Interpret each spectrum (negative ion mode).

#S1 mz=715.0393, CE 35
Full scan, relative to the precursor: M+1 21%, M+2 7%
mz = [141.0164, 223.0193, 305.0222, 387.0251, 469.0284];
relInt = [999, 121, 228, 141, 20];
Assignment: Probably not a sample metabolite as such: salt cluster ion, C18H27O18Na8-. Eluted at 439 s.

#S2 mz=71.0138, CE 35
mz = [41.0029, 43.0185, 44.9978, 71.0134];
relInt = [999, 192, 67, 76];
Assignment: [M-H]- of C3H4O2; best candidate, uncertain: Acrylic acid, C=CC(=O)O. Eluted at 439 s.
Candidates for C3H4O2 [M-H]-, with the chance of each: Acrylic acid, C=CC(=O)O 0.59 | something else 0.41
Annotated peaks: 41.0029 C2HO- loss of CH2O | 43.0185 C2H3O- loss of CO | 44.9978 CHO2- loss of C2H2 | 71.0134 C3H3O2- (precursor)

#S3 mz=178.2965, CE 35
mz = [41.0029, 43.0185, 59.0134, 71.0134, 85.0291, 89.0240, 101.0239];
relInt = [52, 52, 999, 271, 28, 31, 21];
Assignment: No formula scored well. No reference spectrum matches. Eluted at 439 s.

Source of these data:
Species: Homo sapiens
Acquired on: Thermo Orbitrap Fusion Lumos Tribrid
Preparation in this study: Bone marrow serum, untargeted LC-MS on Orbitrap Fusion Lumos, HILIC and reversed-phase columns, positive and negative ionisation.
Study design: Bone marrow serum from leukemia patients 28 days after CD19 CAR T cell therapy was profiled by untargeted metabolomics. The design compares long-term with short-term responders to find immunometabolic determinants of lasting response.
Sample: material: bone marrow serum; treatment: CD19 CAR T cell therapy; method: HILIC negative; clinical group: leukemia, long-term responder to CD19 CAR T therapy; time: day 28 after CAR T infusion
Dataset: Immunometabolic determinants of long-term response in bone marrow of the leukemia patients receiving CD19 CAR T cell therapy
